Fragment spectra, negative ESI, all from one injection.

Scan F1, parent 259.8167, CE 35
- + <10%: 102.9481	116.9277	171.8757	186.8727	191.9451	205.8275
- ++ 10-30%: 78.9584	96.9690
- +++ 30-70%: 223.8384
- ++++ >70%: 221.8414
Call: Reads as inorganic or metal-containing ion. Eluted at 819 s.

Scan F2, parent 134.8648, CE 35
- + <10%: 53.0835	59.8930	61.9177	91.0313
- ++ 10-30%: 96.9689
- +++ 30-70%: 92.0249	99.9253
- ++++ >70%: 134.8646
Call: Reads as inorganic or metal-containing ion. The spectrum may be mixed. Eluted at 810 s.

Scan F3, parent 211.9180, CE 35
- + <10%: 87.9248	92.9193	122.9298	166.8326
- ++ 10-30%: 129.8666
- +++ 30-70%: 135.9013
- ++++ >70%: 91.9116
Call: Reads as inorganic or metal-containing ion. Eluted at 770 s.

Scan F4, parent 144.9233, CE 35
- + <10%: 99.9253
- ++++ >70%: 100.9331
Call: Reads as inorganic or metal-containing ion. Eluted at 808 s.

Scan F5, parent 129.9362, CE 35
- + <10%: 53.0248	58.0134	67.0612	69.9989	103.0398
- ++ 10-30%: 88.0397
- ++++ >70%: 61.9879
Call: No confident match or formula. The spectrum may be mixed. Eluted at 841 s.

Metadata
Organism or sample type: Homo sapiens
Mass spectrometer: Thermo Fusion Tribrid Orbitrap
This injection: material: colon biopsy; treatment: after FMT-AID; clinical group: ulcerative colitis; chromatography: Reversed phase; ACQUITY UPLC CSH C18 (100 x 1 mm, 1.7 um); sample source: Biopsy
Title: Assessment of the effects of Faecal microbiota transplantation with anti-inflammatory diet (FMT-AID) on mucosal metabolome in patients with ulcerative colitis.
